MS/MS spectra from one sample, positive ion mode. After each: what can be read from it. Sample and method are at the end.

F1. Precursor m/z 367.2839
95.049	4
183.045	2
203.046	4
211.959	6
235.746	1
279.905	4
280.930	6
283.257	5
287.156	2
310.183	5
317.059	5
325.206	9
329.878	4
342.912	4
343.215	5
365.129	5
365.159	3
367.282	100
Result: Tentative composition C20H40NaO4+. This ion alone may not settle the call. Retention time: 7.4 min.

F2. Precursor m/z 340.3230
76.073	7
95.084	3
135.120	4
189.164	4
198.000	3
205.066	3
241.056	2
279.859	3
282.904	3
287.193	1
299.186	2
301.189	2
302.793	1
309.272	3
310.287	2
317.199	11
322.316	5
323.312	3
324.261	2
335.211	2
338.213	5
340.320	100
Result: Tentative composition C21H42NO2+. A better scan would help confirm this. Retention time: 7.3 min.

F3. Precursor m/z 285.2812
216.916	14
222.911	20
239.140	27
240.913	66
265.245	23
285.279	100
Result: Tentative composition C18H37O2+. A better scan would help confirm this. Much of the strong signal is not assigned to this ion. Retention time: 8.2 min.

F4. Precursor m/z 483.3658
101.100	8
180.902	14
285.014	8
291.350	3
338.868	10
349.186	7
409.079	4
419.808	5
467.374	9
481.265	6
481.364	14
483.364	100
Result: Tentative composition C26H52NaO6+. This ion alone may not settle the call. Retention time: 8.2 min.

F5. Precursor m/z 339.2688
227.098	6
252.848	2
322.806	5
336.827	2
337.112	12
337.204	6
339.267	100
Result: Tentative composition C22H36NaO+. This ion alone may not settle the call. Retention time: 8.2 min.

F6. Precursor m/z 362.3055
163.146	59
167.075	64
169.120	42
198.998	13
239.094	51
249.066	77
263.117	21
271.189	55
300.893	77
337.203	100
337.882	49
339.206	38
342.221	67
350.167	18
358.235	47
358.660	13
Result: Tentative composition C21H41NNaO2+. This ion alone may not settle the call. Much of the strong signal is not assigned to this ion. Retention time: 7.3 min.

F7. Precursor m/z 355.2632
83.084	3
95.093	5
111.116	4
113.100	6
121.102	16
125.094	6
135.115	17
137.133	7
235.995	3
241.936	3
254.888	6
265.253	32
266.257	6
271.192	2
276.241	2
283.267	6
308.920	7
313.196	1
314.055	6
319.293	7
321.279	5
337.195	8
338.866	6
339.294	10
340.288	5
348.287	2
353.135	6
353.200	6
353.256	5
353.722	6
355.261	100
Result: Candidate ion formulas, none certain: C24H35O2+ 0.11. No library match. Retention time: 7.3 min.

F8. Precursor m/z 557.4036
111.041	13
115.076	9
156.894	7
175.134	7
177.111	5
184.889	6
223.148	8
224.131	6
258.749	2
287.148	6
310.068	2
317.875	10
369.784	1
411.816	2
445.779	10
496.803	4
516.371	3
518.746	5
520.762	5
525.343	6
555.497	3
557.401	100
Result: Tentative composition C29H58NaO8+. This ion alone may not settle the call. Retention time: 7.9 min.

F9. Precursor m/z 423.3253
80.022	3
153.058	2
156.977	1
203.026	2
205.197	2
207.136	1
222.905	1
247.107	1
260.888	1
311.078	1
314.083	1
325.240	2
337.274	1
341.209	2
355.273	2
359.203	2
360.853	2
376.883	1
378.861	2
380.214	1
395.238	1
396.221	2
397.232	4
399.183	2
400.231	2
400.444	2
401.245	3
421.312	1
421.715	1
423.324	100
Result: Tentative composition C27H44NaO2+. This ion alone may not settle the call. Retention time: 8.2 min.

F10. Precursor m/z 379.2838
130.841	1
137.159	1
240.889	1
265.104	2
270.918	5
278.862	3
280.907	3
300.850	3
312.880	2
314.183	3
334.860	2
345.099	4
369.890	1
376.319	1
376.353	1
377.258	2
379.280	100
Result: Composition C21H40NaO4+; not identified further. This ion alone may not settle the call. Retention time: 7.4 min.

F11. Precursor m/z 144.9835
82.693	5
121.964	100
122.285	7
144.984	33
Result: Tentative composition C5H2N2NaS+. A better scan would help confirm this. Much of the strong signal is not assigned to this ion. Retention time: 8.2 min.

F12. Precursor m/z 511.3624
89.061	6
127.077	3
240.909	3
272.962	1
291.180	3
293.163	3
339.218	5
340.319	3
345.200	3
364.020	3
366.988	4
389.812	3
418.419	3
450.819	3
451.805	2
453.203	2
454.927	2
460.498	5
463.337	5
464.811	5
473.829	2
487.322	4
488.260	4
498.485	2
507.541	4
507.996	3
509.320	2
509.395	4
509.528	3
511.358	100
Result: Formula: undetermined. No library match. Retention time: 7.8 min.

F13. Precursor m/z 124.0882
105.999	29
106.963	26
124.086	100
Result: Tentative composition C6H10N3+. A better scan would help confirm this. Retention time: 7.5 min.

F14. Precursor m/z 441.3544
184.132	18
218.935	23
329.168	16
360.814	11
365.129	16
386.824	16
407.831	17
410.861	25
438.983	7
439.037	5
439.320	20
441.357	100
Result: Tentative composition C24H50NaO5+. This ion alone may not settle the call. Much of the strong signal is not assigned to this ion. Retention time: 8.0 min.

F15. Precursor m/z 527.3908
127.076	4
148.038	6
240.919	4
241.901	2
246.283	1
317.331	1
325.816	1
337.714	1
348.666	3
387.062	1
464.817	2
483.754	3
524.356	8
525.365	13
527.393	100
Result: Composition C28H56NaO7+; not identified further. This ion alone may not settle the call. Retention time: 8.2 min.

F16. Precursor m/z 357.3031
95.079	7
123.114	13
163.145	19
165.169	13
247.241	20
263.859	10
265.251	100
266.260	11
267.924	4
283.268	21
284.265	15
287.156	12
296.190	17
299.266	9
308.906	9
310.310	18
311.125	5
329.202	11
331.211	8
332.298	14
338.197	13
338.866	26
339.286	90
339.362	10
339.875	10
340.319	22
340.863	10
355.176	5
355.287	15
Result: Likely formula C21H40O4 ([M+H]+, ion C21H41O4+). Retention time: 7.4 min.

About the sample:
Organism or sample type: Homo sapiens
Acquired on: maXis
Preparation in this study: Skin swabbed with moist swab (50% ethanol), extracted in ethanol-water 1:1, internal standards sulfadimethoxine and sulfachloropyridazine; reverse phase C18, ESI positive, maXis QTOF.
Material: facial skin swab
Method: C18 reverse phase, ESI positive, maXis
Clinical group: healthy
Extract: ethanol-water 1:1
Study: Shiseido skin samples
Tags: skin, beauty products
Repository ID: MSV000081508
